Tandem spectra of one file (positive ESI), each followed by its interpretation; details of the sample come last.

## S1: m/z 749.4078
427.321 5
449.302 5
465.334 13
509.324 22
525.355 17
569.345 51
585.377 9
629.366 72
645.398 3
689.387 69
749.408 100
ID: C38H62NaO13+; most likely C38H62O13 as [M+Na]+. No structure assigned. Observed at 479 s.
Peak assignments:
449.302 C28H42NaO3+
465.334 C29H46NaO3+
509.324 C30H46NaO5+
525.355 C31H50NaO5+
569.345 C32H50NaO7+
629.366 C34H54NaO9+
645.398 C35H58NaO9+
689.387 C36H58NaO11+ loss of C2H4O2
749.408 C38H62NaO13+ (precursor)

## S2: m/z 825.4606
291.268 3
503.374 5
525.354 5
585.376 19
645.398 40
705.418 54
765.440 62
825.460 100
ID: Ion formula probably C41H70NaO15+. Observed at 480 s.
Peak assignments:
525.354 C31H50NaO5+
585.376 C33H54NaO7+
645.398 C35H58NaO9+
705.418 C37H62NaO11+
765.440 C39H66NaO13+ loss of C2H4O2
825.460 C41H70NaO15+ (precursor)

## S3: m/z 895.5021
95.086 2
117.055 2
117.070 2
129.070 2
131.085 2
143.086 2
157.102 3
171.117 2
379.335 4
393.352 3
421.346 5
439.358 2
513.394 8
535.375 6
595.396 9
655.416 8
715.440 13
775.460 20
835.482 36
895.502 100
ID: Losses from the precursor: C2H4O2 to 835.482, C6H12O6 to 715.440. Low-mass fragments fit 171.117 C13H15+, 157.102 C12H13+, 143.086 C11H11+, 131.085 C10H11+, 129.070 C10H9+, 117.070 C9H9+, 117.055 C5H9O3+. Observed at 484 s.

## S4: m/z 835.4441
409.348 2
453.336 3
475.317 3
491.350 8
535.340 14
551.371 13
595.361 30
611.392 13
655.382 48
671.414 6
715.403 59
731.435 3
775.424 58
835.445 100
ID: C42H68NaO15+; most likely C42H68O15 as [M+Na]+. No structure assigned. Observed at 484 s.
Peak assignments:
409.348 C29H45O+
475.317 C30H44NaO3+
491.350 C31H48NaO3+
535.340 C32H48NaO5+
551.371 C33H52NaO5+
595.361 C34H52NaO7+
611.392 C35H56NaO7+
655.382 C36H56NaO9+
715.403 C38H60NaO11+
775.424 C40H64NaO13+ loss of C2H4O2
835.445 C42H68NaO15+ (precursor)

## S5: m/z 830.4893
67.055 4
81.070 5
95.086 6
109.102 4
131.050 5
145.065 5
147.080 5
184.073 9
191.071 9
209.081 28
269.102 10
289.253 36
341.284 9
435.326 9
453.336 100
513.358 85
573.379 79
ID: Ion formula probably C42H72NO15+. Observed at 485 s.
Peak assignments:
67.055 C5H7+
81.070 C6H9+
95.086 C7H11+
109.102 C8H13+
131.050 C9H7O+
145.065 C10H9O+
147.080 C10H11O+
191.071 C11H11O3+
209.081 C11H13O4+
269.102 C13H17O6+
289.253 C20H33O+
341.284 C24H37O+
435.326 C30H43O2+
453.336 C30H45O3+
513.358 C32H49O5+
573.379 C34H53O7+

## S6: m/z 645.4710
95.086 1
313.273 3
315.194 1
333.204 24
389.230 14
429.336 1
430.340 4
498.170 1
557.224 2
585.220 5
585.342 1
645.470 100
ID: Ion formula probably C37H66NaO7+. Observed at 488 s.
Peak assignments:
95.086 C7H11+
313.273 C19H37O3+
315.194 C18H28NaO3+
333.204 C18H30NaO4+
389.230 C21H34NaO5+
645.470 C37H66NaO7+ (precursor)

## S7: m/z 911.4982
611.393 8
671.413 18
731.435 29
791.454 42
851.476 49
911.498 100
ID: Ion formula probably C45H76NaO17+. Observed at 488 s.
Peak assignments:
611.393 C35H56NaO7+
671.413 C37H60NaO9+
731.435 C39H64NaO11+
791.454 C41H68NaO13+
851.476 C43H72NaO15+ loss of C2H4O2
911.498 C45H76NaO17+ (precursor)

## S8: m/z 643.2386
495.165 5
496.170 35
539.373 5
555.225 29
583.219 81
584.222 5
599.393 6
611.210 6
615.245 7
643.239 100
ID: C34H35N4O9+; most likely C34H34N4O9 as [M+H]+. No structure assigned. Observed at 489 s.
Peak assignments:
555.225 C31H31N4O6+ loss of C3H4O3
583.219 C32H31N4O7+ loss of C2H4O2
615.245 C33H35N4O8+ loss of CO
643.239 C34H35N4O9+ (precursor)

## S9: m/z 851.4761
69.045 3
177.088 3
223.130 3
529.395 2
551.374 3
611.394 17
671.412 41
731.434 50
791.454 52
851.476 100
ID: C43H72NaO15+; most likely C43H72O15 as [M+Na]+. No structure assigned. Observed at 492 s.
Peak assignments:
177.088 C9H14NaO2+
551.374 C33H52NaO5+
611.394 C35H56NaO7+
671.412 C37H60NaO9+
791.454 C41H68NaO13+ loss of C2H4O2
851.476 C43H72NaO15+ (precursor)

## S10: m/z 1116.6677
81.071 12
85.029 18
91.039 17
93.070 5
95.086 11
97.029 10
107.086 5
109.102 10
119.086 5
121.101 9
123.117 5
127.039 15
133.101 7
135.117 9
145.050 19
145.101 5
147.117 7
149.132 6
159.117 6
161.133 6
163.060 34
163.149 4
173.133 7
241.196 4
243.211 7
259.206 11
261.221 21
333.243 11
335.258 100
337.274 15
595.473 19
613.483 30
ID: Low-mass fragments fit 173.133 C13H17+, 161.133 C12H17+, 159.117 C12H15+, 149.132 C11H17+, 147.117 C11H15+, 135.117 C10H15+, 133.101 C10H13+, 123.117 C9H15+, 121.101 C9H13+, 109.102 C8H13+, 97.029 C5H5O2+, 95.086 C7H11+, 91.039 C3H7O3+, 85.029 C4H5O2+, 81.071 C6H9+. Observed at 498 s.

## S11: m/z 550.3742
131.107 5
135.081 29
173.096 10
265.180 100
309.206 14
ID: Tentatively CCCCOCCOCC(O)COc1ccc(C(C)(C)c2ccc(OCC(O)COCCCC)cc2)cc1 (C31H48O7, [M+NH4]+). Likely class: Benzene and substituted derivatives. Observed at 502 s.
Peak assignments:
131.107 C7H15O2+
135.081 C9H11O+
173.096 C12H13O+
265.180 C16H25O3+
309.206 C18H29O4+
Possible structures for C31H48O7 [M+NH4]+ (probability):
CCCCOCCOCC(O)COc1ccc(C(C)(C)c2ccc(OCC(O)COCCCC)cc2)cc1: 0.65
CC(C)COCCOCC(O)COc1ccc(C(C)(C)c2ccc(OCC(O)COCC(C)C)cc2)cc1 (in silico): 0.03
none of these: 0.32

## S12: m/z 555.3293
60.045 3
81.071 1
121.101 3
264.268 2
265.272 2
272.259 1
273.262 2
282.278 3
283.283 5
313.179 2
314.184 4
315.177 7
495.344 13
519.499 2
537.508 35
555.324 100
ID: Low-mass fragments fit 121.101 C9H13+, 60.045 C2H6NO+. Observed at 503 s.

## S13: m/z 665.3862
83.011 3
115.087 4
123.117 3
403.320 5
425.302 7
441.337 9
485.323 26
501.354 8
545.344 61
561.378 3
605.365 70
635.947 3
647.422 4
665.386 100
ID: C34H58NaO11+; most likely C34H58O11 as [M+Na]+. No structure assigned. Observed at 505 s.
Peak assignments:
83.011 C2H4NaO2+
123.117 C9H15+
425.302 C26H42NaO3+
485.323 C28H46NaO5+
501.354 C29H50NaO5+
545.344 C30H50NaO7+
605.365 C32H54NaO9+ loss of C2H4O2
665.386 C34H58NaO11+ (precursor)

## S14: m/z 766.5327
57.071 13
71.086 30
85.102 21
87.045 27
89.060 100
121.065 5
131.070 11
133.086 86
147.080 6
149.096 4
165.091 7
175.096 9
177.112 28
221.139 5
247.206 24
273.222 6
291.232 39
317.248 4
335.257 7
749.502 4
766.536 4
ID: Tentatively CCCCCCCCCc1ccc(OCCOCCOCCOCCOCCOCCOCCOCCOCCOCCOCCOCCO)cc1 or a related isomer (C39H72O13, [M+NH4]+). Observed at 506 s.
Peak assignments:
57.071 C4H9+
71.086 C5H11+
85.102 C6H13+
87.045 C4H7O2+
89.060 C4H9O2+
121.065 C8H9O+
131.070 C6H11O3+
133.086 C6H13O3+
147.080 C10H11O+
149.096 C10H13O+
165.091 C10H13O2+
175.096 C8H15O4+
177.112 C8H17O4+
221.139 C10H21O5+
247.206 C17H27O+
273.222 C19H29O+
291.232 C19H31O2+
317.248 C21H33O2+
335.257 C21H35O3+
749.502 C39H73O13+ loss of NH3
766.536 C39H76NO13+ (precursor)
Possible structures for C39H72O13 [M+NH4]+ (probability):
CCCCCCCCCc1ccc(OCCOCCOCCOCCOCCOCCOCCOCCOCCOCCOCCOCCO)cc1: 0.33
CCCCCCC(C)(C)c1ccc(OCCOCCOCCOCCOCCOCCOCCOCCOCCOCCOCCOCCO)cc1: 0.04
none of these: 0.63

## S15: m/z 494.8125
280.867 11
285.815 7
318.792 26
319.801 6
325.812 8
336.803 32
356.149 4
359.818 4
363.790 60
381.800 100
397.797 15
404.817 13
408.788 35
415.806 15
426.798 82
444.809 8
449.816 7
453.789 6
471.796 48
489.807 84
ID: Reads as inorganic or metal-containing ion. Observed at 507 s.

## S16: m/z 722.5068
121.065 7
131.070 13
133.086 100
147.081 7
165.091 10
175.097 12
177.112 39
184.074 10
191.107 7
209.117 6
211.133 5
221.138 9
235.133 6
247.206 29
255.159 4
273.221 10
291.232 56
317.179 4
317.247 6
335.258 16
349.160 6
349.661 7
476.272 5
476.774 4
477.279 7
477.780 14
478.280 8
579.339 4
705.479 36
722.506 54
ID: Tentatively CCCCCCCCCc1ccc(OCCOCCOCCOCCOCCOCCOCCOCCOCCOCCOCCO)cc1 or a related isomer (C37H68O12, [M+NH4]+). Likely class: Phenol ethers. Observed at 507 s.
Peak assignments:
121.065 C8H9O+
131.070 C6H11O3+
133.086 C6H13O3+
147.081 C10H11O+
165.091 C10H13O2+
175.097 C8H15O4+
177.112 C8H17O4+
191.107 C12H15O2+
209.117 C12H17O3+
211.133 C12H19O3+
221.138 C10H21O5+
235.133 C14H19O3+
247.206 C17H27O+
255.159 C14H23O4+
273.221 C19H29O+
291.232 C19H31O2+
317.247 C21H33O2+
335.258 C21H35O3+
476.272 C19H42NO12+
579.339 C28H51O12+
705.479 C37H69O12+ loss of NH3
722.506 C37H72NO12+ (precursor)
Possible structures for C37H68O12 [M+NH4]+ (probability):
CCCCCCCCCc1ccc(OCCOCCOCCOCCOCCOCCOCCOCCOCCOCCOCCO)cc1: 0.39
CCCCCCC(C)(C)c1ccc(OCCOCCOCCOCCOCCOCCOCCOCCOCCOCCOCCO)cc1: 0.05
CCC(C)CCC(CC)c1ccc(OCCOCCOCCOCCOCCOCCOCCOCCOCCOCCOCCO)cc1: 0.05
CCCCCC(C)(CC)c1ccc(OCCOCCOCCOCCOCCOCCOCCOCCOCCOCCOCCO)cc1: 0.04
none of these: 0.47

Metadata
Organism or sample type: Betula populifolia
MS platform: Orbitrap Fusion
Run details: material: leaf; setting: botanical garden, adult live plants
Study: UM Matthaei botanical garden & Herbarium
